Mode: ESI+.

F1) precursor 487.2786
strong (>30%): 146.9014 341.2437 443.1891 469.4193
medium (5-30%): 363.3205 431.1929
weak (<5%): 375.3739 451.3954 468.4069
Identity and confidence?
Tentative composition C23H45NaO7P+. This scan alone may not settle the call. Retention time: 9.1 min.

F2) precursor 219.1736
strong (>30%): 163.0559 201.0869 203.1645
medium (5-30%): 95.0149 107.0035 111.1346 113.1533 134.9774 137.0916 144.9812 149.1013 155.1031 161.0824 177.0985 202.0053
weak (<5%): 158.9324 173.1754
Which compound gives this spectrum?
Tentative composition C15H23O+. This scan alone may not settle the call. Some main peaks are unassigned, so the spectrum may be mixed. Retention time: 9.2 min.

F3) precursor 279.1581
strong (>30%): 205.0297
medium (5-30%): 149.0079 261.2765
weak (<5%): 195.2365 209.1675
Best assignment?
Composition C16H23O4+; not identified further. This scan alone may not settle the call. Some main peaks are unassigned, so the spectrum may be mixed. Retention time: 9.2 min.

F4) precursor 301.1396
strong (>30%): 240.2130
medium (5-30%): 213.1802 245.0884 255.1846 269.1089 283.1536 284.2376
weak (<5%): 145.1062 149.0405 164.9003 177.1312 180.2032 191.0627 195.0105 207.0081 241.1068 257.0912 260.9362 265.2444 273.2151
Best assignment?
Tentative composition C16H22NaO4+. This scan alone may not settle the call. Retention time: 9.2 min.

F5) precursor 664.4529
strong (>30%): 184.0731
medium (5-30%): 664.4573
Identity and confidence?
Tentative composition C34H67NO9P+. Class: Glycerophospholipids. Retention time: 9.3 min.
Peaks: 184.0731 C5H15NO4P+; 664.4573 precursor

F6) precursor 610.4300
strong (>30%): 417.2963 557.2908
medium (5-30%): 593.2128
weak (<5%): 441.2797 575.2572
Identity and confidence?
Tentative composition C34H60NO8+. This scan alone may not settle the call. Retention time: 9.4 min.

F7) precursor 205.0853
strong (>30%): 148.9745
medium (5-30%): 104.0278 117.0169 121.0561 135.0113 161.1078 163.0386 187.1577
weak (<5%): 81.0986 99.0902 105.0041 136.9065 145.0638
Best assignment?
Tentative composition C12H13O3+. This scan alone may not settle the call. Some main peaks are unassigned, so the spectrum may be mixed. Retention time: 9.5 min.

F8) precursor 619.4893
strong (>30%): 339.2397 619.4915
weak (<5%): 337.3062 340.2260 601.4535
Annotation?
Tentative composition C36H68NaO6+. This scan alone may not settle the call. Retention time: 9.5 min.

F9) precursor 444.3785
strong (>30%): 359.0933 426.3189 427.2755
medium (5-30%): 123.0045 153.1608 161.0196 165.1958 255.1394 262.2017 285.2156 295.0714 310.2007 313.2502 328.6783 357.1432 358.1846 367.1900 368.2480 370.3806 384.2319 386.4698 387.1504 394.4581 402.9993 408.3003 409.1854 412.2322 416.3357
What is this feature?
Tentative composition C24H50N3O4+. This scan alone may not settle the call. Some main peaks are unassigned, so the spectrum may be mixed. Retention time: 9.7 min.

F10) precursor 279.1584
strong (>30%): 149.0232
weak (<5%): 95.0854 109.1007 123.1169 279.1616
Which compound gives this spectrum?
Tentatively Dibutyl phthalate, CCCCOC(=O)c1ccccc1C(=O)OCCCC or a related isomer (C16H22O4, [M+H]+). Class: Benzene and substituted derivatives. Retention time: 9.7 min.
Possible structures for C16H22O4 [M+H]+ (probability): Dibutyl phthalate, CCCCOC(=O)c1ccccc1C(=O)OCCCC (0.51); Diisobutyl phthalate, CC(C)COC(=O)c1ccccc1C(=O)OCC(C)C (0.07); MEHP, CCCCC(CC)COC(=O)c1ccccc1C(=O)O (0.05); something else (0.37)
Peaks: 95.0854 C7H11+ (C9H12O4 lost); 109.1007 C8H13+ (C8H10O4 lost); 149.0232 C8H5O3+ (C8H18O lost); 279.1616 precursor

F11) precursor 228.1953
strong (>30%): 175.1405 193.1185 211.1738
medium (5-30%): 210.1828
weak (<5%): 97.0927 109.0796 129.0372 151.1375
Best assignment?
Composition C13H26NO2+; not identified further. This scan alone may not settle the call. Some main peaks are unassigned, so the spectrum may be mixed. Retention time: 9.7 min.

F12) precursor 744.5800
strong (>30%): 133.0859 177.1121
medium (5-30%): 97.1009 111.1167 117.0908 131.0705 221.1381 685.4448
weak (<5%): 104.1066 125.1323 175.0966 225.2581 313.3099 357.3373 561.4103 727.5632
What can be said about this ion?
Tentatively CCCCCCCCCCCCCCCCOCCOCCOCCOCCOCCOCCOCCOCCOCCOCCOCCO or a related isomer (C38H78O12, [M+NH4]+). This scan alone may not settle the call. Retention time: 9.9 min.
Possible structures for C38H78O12 [M+NH4]+ (probability): CCCCCCCCCCCCCCCCOCCOCCOCCOCCOCCOCCOCCOCCOCCOCCOCCO (0.53); something else (0.47)
Peaks: 97.1009 C7H13+; 111.1167 C8H15+; 117.0908 C6H13O2+; 131.0705 C6H11O3+; 133.0859 C6H13O3+; 177.1121 C8H17O4+; 221.1381 C10H21O5+; 313.3099 C20H41O2+

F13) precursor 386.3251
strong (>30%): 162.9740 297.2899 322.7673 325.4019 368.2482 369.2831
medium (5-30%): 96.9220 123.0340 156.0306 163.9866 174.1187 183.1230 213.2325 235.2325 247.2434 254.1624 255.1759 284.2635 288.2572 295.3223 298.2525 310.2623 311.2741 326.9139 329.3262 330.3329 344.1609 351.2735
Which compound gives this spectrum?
Tentative composition C22H44NO4+. Some main peaks are unassigned, so the spectrum may be mixed. Retention time: 9.9 min.

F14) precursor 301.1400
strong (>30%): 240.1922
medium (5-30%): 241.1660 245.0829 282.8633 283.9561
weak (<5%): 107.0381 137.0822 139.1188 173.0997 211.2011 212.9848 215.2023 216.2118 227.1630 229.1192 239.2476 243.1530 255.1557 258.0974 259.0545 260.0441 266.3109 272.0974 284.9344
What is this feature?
Tentative composition C16H22NaO4+. Retention time: 10.0 min.

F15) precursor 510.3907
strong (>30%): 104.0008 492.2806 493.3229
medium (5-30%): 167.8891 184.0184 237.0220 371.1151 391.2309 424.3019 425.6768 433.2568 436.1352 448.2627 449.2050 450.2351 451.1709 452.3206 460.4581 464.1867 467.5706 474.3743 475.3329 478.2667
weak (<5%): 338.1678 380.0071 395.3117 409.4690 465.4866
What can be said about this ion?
Tentative composition C26H57NO6P+. This scan alone may not settle the call. Some main peaks are unassigned, so the spectrum may be mixed. Retention time: 10.1 min.

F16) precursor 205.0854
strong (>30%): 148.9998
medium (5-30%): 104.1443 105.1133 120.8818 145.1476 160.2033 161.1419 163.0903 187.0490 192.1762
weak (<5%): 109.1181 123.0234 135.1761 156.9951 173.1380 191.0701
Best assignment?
Tentative composition C12H13O3+. This scan alone may not settle the call. Some main peaks are unassigned, so the spectrum may be mixed. Retention time: 10.1 min.

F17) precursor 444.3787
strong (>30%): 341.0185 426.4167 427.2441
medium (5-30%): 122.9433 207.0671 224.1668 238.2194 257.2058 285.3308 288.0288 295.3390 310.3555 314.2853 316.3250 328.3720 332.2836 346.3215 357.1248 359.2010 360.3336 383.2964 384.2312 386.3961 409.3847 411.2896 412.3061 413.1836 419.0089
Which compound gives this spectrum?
Likely siloxane background ion. This scan alone may not settle the call. Retention time: 10.3 min.

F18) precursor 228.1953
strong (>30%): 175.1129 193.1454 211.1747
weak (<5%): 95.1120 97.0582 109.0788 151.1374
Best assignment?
Tentative composition C13H26NO2+. Some main peaks are unassigned, so the spectrum may be mixed. Retention time: 10.3 min.

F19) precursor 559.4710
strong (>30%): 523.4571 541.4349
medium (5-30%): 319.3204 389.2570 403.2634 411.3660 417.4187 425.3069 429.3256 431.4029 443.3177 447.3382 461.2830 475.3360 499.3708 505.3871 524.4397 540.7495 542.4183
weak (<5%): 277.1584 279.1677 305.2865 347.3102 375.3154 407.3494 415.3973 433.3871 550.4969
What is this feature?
Composition C36H63O4+; not identified further. This scan alone may not settle the call. Retention time: 10.4 min.

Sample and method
Organism or sample type: Homo sapiens
Mass spectrometer: LTQ Velos ETD
Run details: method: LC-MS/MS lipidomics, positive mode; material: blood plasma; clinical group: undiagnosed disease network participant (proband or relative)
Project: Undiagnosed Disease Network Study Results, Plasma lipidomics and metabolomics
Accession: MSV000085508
